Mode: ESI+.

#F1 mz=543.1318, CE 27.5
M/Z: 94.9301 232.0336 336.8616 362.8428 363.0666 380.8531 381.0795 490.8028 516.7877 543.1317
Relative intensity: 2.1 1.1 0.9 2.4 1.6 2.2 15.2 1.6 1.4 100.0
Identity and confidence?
Precursor loses C6H10O5 to 381.0795. Tentative composition C21H28NaO15+. Estimated probability 0.74.

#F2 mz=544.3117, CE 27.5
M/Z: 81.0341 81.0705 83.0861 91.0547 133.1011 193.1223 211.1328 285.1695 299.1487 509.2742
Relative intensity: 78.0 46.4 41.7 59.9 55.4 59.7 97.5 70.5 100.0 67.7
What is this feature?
Precursor loses H2O + NH3 to 509.2742. Main product ions: 299.1487 C15H23O6+, 211.1328 C12H19O3+. Tentative composition C27H46NO10+.

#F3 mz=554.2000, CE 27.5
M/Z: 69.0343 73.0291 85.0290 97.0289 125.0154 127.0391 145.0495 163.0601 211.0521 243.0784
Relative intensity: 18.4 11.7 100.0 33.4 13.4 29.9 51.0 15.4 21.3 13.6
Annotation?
Small ions: 127.0391 C6H7O3+, 97.0289 C5H5O2+, 85.0290 C4H5O2+, 73.0291 C3H5O2+. Ranked ion formulas (unconfirmed): C22H37NO13P+ (score 0.47, explains 85%).

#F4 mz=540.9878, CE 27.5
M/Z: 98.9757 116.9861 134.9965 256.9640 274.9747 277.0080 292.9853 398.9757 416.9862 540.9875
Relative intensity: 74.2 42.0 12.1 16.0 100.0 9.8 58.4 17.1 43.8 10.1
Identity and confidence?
Reads as inorganic or metal-containing ion. Estimated probability 0.80.

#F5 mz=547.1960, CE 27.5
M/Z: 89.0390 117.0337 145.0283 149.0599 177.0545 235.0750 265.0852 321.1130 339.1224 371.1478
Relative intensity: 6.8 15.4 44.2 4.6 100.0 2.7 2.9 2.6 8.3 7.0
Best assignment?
Fragment formulas: 177.0545 C10H9O3+, 145.0283 C9H5O2+. Tentative composition C31H31O9+. Estimated probability 0.76.

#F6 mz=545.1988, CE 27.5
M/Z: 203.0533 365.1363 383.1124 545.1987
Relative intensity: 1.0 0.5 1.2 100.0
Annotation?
Precursor loses C6H12O6 to 365.1363. C26H34NaO11+; most likely C26H34O11 as [M+Na]+. No structure assigned. Estimated probability 0.77.

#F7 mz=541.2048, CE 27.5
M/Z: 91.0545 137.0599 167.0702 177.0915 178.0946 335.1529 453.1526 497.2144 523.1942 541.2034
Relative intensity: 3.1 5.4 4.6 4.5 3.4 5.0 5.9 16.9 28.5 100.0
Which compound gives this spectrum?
Precursor loses H2O to 523.1942, CO2 to 497.2144. Tentative composition C27H34NaO10+. Estimated probability 0.61.

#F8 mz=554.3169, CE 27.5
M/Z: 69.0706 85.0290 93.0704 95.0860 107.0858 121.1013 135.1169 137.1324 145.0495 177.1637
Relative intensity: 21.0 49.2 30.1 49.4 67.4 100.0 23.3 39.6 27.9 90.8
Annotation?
Tentatively CC1=C(CCC(C)OC2OC(CO)C(O)C(O)C2O)C(C)(C)CC(OC2OC(CO)C(O)C(O)C2O)C1 or a related isomer (C25H44O12, [M+NH4]+). Estimated probability 0.50.

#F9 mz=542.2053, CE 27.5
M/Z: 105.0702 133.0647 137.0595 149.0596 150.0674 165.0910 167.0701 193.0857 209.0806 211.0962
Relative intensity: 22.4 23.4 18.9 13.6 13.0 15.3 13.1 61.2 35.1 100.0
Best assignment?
Tentative composition C25H36NO10S+. Estimated probability 0.81.

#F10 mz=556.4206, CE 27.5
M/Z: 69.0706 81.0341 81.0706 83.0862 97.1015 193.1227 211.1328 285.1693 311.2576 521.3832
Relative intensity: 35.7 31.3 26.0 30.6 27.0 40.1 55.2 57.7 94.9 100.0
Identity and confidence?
Precursor loses H2O + NH3 to 521.3832. Tentative composition C31H58NO7+.

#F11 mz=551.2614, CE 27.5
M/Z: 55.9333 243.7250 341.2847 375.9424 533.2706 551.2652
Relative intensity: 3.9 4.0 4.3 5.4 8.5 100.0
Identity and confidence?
Tentative composition C30H40NaO8+.

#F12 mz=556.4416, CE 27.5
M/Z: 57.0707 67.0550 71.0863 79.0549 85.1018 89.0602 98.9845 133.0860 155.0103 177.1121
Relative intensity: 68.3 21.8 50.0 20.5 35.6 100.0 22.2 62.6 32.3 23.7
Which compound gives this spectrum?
Tentatively Octaethylene glycol monododecyl ether, CCCCCCCCCCCCOCCOCCOCCOCCOCCOCCOCCOCCO or a related isomer (C28H58O9, [M+NH4]+). Estimated probability 0.52.
Candidates for C28H58O9 [M+NH4]+, with the chance of each: Octaethylene glycol monododecyl ether, CCCCCCCCCCCCOCCOCCOCCOCCOCCOCCOCCOCCO: 0.43; none of these: 0.57

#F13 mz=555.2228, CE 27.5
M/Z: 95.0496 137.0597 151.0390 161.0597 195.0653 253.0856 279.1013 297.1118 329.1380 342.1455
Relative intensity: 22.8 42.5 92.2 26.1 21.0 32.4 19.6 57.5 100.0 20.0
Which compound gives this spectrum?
Assigned ions: 329.1380 C19H21O5+, 297.1118 C18H17O4+, 151.0390 C8H7O3+, 137.0597 C8H9O2+. C30H35O10+; most likely C30H34O10 as [M+H]+. No structure assigned. Estimated probability 0.87.
Candidates for C30H34O10 [M+H]+, with the chance of each: COc1cc(C(=O)C(CO)Oc2ccc(C3Oc4c(OC)cc(CCCO)cc4C3CO)cc2OC)ccc1O (in silico): 0.15; none of these: 0.85

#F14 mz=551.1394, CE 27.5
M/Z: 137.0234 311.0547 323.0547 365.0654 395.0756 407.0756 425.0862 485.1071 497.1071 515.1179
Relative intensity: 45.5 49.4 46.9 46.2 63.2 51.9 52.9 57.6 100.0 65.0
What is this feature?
Precursor loses 2 H2O to 515.1179, 3 H2O to 497.1071.

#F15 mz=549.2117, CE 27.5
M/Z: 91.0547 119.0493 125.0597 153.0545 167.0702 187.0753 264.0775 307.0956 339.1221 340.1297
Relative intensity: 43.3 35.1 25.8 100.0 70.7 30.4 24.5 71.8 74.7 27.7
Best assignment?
Tentative composition C31H33O9+. Estimated probability 0.74.

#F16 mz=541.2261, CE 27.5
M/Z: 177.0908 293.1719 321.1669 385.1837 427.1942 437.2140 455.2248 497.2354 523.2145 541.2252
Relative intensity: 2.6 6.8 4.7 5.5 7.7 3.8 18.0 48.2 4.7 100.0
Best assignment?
C24H38NaO12+; most likely C24H38O12 as [M+Na]+. No structure assigned. Estimated probability 0.88.

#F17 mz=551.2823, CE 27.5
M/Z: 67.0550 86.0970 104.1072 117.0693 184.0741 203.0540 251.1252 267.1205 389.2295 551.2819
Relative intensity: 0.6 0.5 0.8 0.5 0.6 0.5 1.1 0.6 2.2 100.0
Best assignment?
Precursor loses C6H10O5 to 389.2295. Small ions: 104.1072 C5H14NO+, 86.0970 C5H12N+, 67.0550 C5H7+. Possible markers: 104.1072 (choline).

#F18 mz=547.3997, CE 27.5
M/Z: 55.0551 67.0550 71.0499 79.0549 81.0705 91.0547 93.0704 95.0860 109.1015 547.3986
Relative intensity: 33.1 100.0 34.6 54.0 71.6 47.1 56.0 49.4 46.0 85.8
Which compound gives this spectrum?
Peaks explained: 93.0704 C7H9+, 81.0705 C6H9+, 67.0550 C5H7+. Tentative composition C33H55O6+. Estimated probability 0.85.

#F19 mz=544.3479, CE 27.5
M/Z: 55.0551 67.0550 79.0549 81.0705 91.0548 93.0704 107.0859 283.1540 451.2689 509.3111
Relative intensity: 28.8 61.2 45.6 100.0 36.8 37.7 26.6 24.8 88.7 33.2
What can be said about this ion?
Precursor loses H2O + NH3 to 509.3111. Tentative composition C28H50NO9+. Estimated probability 0.87.

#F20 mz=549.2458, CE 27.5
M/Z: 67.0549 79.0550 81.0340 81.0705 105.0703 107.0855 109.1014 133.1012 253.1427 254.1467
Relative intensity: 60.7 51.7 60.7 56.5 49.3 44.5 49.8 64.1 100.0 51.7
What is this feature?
Tentative composition C30H38NaO8+. Estimated probability 0.51.

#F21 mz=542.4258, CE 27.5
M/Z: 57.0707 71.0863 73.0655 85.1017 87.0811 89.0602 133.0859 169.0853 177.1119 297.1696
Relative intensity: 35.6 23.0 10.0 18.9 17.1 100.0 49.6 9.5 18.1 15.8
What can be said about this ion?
Assigned ions: 133.0859 C6H13O3+, 89.0602 C4H9O2+. Tentatively CCCCCCCCCCCOCCOCCOCCOCCOCCOCCOCCOCCO or a related isomer (C27H56O9, [M+NH4]+). Class: Organooxygen compounds. Estimated probability 0.58.
Candidates for C27H56O9 [M+NH4]+, with the chance of each: CCCCCCCCCCCOCCOCCOCCOCCOCCOCCOCCOCCO: 0.58; none of these: 0.42

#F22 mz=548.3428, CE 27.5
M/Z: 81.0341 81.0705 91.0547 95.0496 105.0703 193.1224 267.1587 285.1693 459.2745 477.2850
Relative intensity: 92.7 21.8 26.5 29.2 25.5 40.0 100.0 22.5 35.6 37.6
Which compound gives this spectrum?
C27H50NO10+; most likely C27H46O10 as [M+NH4]+. No structure assigned. Estimated probability 0.90.

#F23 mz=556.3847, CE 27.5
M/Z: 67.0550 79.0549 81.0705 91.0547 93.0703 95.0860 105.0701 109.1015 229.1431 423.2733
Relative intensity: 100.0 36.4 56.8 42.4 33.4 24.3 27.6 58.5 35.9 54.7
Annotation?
C30H54NO8+; most likely C30H50O8 as [M+NH4]+. No structure assigned. Estimated probability 0.74.
Candidates for C30H50O8 [M+NH4]+, with the chance of each: CCC(O)C(C)C1OC1CC(C)C=CC=C(C)C1OC(=O)CC(O)CCC(C)(O)C(OC(C)=O)CCC1C: 0.09; 5-O-mycarosyltylactone, CCC1CC(C)C(=O)C=CC(C)=CC(C)C(CC)OC(=O)CC(O)C(C)C1OC1CC(C)(O)C(O)C(C)O1: 0.04; none of these: 0.87

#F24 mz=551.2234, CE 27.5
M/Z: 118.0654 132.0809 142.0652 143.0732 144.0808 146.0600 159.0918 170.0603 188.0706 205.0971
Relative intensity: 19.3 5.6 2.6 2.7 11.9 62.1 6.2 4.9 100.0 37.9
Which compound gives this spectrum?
Small ions: 159.0918 C10H11N2+, 144.0808 C10H10N+, 132.0809 C9H10N+, 118.0654 C8H8N+. Ranked ion formulas (unconfirmed): C26H35N2O11+ (score 0.50, explains 96%).

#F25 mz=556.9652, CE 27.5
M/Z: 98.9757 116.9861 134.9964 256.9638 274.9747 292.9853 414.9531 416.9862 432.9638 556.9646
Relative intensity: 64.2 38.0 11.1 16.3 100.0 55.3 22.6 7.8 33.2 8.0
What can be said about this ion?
Reads as inorganic or metal-containing ion. Estimated probability 0.80.

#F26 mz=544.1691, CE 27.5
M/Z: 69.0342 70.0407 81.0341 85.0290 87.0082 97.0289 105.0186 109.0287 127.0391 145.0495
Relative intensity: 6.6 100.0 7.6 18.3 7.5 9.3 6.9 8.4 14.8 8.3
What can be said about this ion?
Small ions: 127.0391 C6H7O3+, 109.0287 C6H5O2+, 97.0289 C5H5O2+, 85.0290 C4H5O2+, 81.0341 C5H5O+. Ranked ion formulas (unconfirmed): C27H27N3NaO8+ (score 0.10, explains 92%).

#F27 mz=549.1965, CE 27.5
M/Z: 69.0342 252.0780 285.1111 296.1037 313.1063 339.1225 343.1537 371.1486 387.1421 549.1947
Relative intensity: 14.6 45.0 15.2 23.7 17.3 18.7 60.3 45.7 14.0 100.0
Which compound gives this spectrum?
Main product ions: 371.1486 C21H23O6+, 343.1537 C20H23O5+, 339.1225 C20H19O5+. Tentative composition C27H33O12+. Estimated probability 0.81.

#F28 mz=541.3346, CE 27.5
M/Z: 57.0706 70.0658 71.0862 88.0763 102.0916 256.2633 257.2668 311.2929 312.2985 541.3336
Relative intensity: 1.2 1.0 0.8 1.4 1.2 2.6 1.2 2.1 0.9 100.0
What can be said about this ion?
Small ions: 102.0916 C5H12NO+, 88.0763 C4H10NO+, 71.0862 C5H11+, 70.0658 C4H8N+. Possible markers: 70.0658 (proline immonium).

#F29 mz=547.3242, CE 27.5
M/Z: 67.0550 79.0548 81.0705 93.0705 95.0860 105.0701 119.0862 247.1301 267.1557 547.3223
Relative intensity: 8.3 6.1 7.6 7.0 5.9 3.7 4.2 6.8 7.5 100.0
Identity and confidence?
Tentative composition C29H48NaO8+. Estimated probability 0.81.

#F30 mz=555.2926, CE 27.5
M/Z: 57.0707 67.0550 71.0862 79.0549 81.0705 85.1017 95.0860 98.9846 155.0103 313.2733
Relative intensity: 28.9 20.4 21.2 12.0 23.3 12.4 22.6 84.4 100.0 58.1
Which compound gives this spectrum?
Likely the lipid LPI 16:0 (C25H49O12P, [M+H-H2O]+). Estimated probability 0.80.

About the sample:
Source given for the study: Stachyurus yunnanensis
Acquired on: Q Exactive
Project: Reference metabolome of Stachyurus yunnanensis, several tissues, redundant spectra removed
